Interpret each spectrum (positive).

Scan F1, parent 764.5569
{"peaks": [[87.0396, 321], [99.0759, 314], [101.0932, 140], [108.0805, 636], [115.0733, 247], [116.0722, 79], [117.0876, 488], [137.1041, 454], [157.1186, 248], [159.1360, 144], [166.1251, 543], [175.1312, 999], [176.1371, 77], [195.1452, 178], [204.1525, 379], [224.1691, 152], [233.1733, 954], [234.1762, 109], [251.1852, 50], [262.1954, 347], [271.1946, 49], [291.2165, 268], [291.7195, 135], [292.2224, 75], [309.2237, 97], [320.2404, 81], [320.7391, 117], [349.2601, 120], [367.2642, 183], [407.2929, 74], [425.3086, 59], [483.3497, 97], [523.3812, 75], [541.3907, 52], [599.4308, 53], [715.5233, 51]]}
Best ion formula, uncertain: C42H79NNaO9+. Another ion of the same compound would help confirm this. Eluted at 6.2 min.

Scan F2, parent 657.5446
{"peaks": [[117.0899, 58, "C6H13O2+"], [123.1128, 52], [135.1186, 68], [143.1031, 51], [144.0560, 52], [145.0972, 60], [147.1145, 43, "C11H15+"], [161.1255, 62], [179.1080, 51], [189.1674, 54], [195.1358, 45, "C12H19O2+"], [200.1155, 51], [213.1562, 45], [233.1465, 86], [243.2155, 43], [250.1813, 51], [257.0390, 60], [261.1308, 41], [265.2508, 144, "C18H33O+"], [283.2625, 229, "C18H35O2+"], [328.0710, 54], [339.2532, 47, "C20H35O4+"], [351.2256, 74], [357.2791, 999, "C24H37O2+"], [358.2795, 319], [359.2767, 49, "C20H39O5+"], [379.2618, 49], [455.2730, 47], [457.0119, 60], [474.2147, 54], [487.2765, 45], [570.9468, 62], [642.3851, 47], [654.4986, 89], [655.4567, 66], [655.4871, 62]]}
Best ion formula, uncertain: C42H73O5+. Class: Steroids and steroid derivatives. Estimated probability 0.68. Eluted at 6.2 min.
Ranked candidates for C42H72O5 [M+H]+: CCCCCCCCC=CCCCCCCCC(=O)OC1CCC2(C)C(C1)CC(O)C1C2CCC2(C)C(C(C)CCC(=O)O)CCC12 (in silico) (11%) | CCCCCCCCC=CCCCCCCCC(=O)OC1CCC2(C)C(CCC3C2CC(O)C2(C)C(C(C)CCC(=O)O)CCC32)C1 (8%) | CCCCCCCCC=CCCCCCCCC(=O)OC1CC2CC(O)CCC2(C)C2CCC3(C)C(C(C)CCC(=O)O)CCC3C12 (5%) | none of these (76%)

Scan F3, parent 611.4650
{"peaks": [[175.1425, 36], [189.1624, 33], [228.0635, 36], [285.2141, 30], [327.2598, 38], [423.3625, 999, "C30H47O+"], [424.3651, 359], [425.3718, 137, "C30H49O+"], [452.4080, 32], [609.4739, 46], [611.4607, 54, "C39H63O5+ (precursor)"]]}
Likely formula C39H62O5 ([M+H]+, ion C39H63O5+). Estimated probability 0.82. Eluted at 6.2 min.

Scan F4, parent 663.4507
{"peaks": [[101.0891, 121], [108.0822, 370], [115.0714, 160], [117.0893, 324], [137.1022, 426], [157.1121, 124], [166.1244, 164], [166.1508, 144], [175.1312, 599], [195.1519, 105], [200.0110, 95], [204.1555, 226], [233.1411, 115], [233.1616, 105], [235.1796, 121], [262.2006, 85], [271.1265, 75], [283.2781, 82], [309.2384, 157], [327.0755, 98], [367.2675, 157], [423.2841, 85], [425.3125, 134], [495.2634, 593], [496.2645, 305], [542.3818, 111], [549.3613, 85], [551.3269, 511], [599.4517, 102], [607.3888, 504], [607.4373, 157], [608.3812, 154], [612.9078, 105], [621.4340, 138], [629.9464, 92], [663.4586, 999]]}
Composition C42H64O4P+; not identified further. A better scan would help confirm this. Eluted at 6.3 min.

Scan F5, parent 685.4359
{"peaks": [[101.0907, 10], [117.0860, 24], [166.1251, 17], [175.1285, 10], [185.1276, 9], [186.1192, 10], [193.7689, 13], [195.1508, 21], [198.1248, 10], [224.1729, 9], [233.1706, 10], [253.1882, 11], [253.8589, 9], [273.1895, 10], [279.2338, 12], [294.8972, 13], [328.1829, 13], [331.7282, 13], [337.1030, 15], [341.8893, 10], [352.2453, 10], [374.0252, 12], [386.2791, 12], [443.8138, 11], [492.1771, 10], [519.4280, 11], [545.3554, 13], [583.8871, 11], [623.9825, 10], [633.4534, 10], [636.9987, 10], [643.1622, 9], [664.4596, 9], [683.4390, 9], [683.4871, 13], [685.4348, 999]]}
Composition C42H63NaO4P+; not identified further. Another ion of the same compound would help confirm this. Eluted at 6.3 min.

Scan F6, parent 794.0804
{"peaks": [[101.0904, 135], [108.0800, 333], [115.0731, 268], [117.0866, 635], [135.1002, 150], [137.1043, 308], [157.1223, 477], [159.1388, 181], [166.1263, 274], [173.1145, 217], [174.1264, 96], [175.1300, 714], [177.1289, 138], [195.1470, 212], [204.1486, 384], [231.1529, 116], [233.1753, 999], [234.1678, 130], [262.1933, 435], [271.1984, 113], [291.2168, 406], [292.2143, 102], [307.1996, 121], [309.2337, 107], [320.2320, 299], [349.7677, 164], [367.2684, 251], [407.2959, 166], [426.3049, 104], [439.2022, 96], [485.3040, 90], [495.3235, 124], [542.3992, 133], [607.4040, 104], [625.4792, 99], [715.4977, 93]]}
Low-mass fragments fit 159.1388 C9H19O2+, 135.1002 C6H15O3+. Eluted at 6.3 min.

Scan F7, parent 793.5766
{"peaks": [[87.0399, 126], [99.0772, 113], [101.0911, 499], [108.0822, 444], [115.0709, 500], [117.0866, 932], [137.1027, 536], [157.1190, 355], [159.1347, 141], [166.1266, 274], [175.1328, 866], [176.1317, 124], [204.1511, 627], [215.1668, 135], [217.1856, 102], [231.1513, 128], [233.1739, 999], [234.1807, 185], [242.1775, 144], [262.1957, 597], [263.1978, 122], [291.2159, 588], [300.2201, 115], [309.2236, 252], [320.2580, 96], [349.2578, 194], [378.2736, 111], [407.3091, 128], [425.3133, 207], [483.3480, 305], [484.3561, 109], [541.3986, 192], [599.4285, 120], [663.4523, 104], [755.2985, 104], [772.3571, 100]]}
Best ion formula, uncertain: C46H82O8P+. Another ion of the same compound would help confirm this. Eluted at 6.3 min.

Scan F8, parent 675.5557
{"peaks": [[195.1445, 32], [233.1743, 35], [283.2618, 211, "C18H35O2+"], [284.2621, 32], [299.2598, 33], [339.2662, 92, "C24H35O+"], [340.2680, 34], [357.2795, 999, "C24H37O2+"], [358.2828, 286], [359.2823, 30], [375.2904, 87, "C24H39O3+"], [663.4586, 30]]}
Likely formula C42H74O6 ([M+H]+, ion C42H75O6+). Estimated probability 0.86. Eluted at 6.4 min.
Ranked candidates for C42H74O6 [M+H]+: CCCCCCC(O)CCCCCCCCCCC(=O)OC1CCC2(C)C(CCC3C2CC(O)C2(C)C(C(C)CCC(=O)O)CCC32)C1 (in silico) (8%) | CCCCCCC(O)CCCCCCCCCCC(=O)OC1CCC2(C)C(C1)CC(O)C1C2CCC2(C)C(C(C)CCC(=O)O)CCC12 (in silico) (6%) | none of these (86%)

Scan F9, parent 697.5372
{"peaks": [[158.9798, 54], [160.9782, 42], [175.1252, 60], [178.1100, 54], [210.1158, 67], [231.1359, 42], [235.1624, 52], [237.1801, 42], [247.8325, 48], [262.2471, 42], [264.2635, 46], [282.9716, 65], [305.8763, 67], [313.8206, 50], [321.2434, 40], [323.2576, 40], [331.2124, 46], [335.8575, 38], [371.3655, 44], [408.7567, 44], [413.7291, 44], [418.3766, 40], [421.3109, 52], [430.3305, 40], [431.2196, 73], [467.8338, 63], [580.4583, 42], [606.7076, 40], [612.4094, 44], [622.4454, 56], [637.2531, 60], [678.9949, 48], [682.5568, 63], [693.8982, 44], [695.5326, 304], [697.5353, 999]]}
Best ion formula, uncertain: C42H74NaO6+. Another ion of the same compound would help confirm this. Eluted at 6.4 min.

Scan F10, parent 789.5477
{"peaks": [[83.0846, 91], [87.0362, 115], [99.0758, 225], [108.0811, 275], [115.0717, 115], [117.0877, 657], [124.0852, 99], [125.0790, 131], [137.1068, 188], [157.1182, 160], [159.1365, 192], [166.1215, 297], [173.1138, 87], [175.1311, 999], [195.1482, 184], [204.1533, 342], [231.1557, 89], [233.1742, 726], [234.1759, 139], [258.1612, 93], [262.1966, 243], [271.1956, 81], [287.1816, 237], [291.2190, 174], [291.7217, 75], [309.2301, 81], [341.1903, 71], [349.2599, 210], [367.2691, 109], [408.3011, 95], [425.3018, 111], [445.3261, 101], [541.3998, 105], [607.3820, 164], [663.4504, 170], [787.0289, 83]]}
Low-mass fragments fit 108.0811 C7H10N+, 83.0846 C6H11+. Eluted at 6.4 min.

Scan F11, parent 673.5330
{"peaks": [[99.0779, 68], [108.0806, 101], [117.0852, 102], [161.1318, 55, "C12H17+"], [166.1253, 210], [171.1377, 51, "C10H19O2+"], [175.1282, 68], [176.7930, 43], [186.1189, 85], [195.1300, 59], [195.1503, 78], [224.1690, 56], [229.1951, 60, "C17H25+"], [233.1676, 53], [247.1718, 46], [253.2579, 43], [259.8454, 70], [261.1830, 77, "C17H25O2+"], [265.2500, 74, "C18H33O+"], [275.2027, 40], [281.2523, 41], [283.2609, 230, "C18H35O2+"], [284.2645, 53], [299.2600, 275], [300.2554, 99], [301.2621, 45], [311.2735, 54, "C23H35+"], [321.2592, 41], [322.2585, 48], [339.2569, 59], [357.2778, 999, "C24H37O2+"], [358.2847, 154], [375.2957, 76], [389.2558, 49], [425.3268, 47, "C25H45O5+"], [654.3795, 47]]}
Best ion formula, uncertain: C42H73O6+. A better scan would help confirm this. Estimated probability 0.78. Eluted at 6.4 min.

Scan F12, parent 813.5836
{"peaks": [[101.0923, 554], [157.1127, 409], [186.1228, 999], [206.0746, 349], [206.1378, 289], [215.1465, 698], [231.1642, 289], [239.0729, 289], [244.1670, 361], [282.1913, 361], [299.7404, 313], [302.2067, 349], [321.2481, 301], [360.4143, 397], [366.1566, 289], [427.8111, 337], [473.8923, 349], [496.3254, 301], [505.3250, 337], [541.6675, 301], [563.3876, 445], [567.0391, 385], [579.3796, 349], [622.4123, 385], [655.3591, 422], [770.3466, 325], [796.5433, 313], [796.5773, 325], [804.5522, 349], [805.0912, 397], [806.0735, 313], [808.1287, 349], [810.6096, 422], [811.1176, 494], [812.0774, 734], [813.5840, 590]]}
Best ion formula, uncertain: C47H83NaO7P+. Another ion of the same compound would help confirm this. Some main peaks are unassigned, so the spectrum may be mixed. Eluted at 6.4 min.

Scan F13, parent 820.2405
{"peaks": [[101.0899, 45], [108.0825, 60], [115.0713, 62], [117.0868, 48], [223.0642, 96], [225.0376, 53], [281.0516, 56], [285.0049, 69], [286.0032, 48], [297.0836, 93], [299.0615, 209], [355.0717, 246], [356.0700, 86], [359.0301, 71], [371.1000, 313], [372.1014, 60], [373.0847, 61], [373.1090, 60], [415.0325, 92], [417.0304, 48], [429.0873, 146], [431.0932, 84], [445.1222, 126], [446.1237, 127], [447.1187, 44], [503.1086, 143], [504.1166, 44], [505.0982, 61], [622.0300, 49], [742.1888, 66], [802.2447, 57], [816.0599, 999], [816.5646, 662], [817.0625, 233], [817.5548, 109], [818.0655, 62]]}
Likely siloxane background ion. A better scan would help confirm this. Estimated probability 0.93. Eluted at 6.4 min.

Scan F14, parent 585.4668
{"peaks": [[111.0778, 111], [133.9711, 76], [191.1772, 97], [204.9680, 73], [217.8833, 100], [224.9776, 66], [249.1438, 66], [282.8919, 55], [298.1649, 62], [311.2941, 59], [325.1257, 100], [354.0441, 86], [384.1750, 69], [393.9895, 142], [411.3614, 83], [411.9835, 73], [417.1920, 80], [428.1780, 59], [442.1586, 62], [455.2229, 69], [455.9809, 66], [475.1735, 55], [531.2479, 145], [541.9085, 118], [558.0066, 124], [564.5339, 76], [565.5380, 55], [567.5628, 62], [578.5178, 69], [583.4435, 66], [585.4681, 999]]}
Composition C32H66NaO7+; not identified further. Another ion of the same compound would help confirm this. Eluted at 6.4 min.

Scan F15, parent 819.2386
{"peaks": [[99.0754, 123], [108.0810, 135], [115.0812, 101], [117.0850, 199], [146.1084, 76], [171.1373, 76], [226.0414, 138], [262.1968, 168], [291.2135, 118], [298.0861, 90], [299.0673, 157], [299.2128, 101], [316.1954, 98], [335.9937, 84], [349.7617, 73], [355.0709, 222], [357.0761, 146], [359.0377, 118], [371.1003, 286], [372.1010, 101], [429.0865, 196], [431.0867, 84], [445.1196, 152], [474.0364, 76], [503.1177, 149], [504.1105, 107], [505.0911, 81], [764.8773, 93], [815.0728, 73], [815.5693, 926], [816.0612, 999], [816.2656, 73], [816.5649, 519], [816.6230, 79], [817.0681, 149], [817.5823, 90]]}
Likely siloxane background ion. A better scan would help confirm this. Estimated probability 0.93. Eluted at 6.4 min.

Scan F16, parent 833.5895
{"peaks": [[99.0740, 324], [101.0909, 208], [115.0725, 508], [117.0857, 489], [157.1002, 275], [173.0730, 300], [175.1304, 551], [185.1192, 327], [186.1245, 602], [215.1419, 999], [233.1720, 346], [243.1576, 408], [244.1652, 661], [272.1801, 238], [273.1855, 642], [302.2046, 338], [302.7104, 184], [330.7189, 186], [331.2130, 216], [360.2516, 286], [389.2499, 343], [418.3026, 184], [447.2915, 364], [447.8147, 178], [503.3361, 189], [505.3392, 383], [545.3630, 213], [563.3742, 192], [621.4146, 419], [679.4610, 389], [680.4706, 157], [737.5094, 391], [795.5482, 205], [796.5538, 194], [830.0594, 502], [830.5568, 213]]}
A weak lead: PC 40:7, C48H82NO8P, [M+H]+. The selected precursor is its M+1 isotope peak. Estimated probability 0.54. Eluted at 6.5 min.

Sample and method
Sample origin: Homo sapiens
Instrument: maXis
Study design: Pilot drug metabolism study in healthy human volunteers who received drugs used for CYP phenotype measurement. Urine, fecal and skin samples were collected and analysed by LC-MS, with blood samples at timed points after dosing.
Data set: DrugMetabolism
Keywords: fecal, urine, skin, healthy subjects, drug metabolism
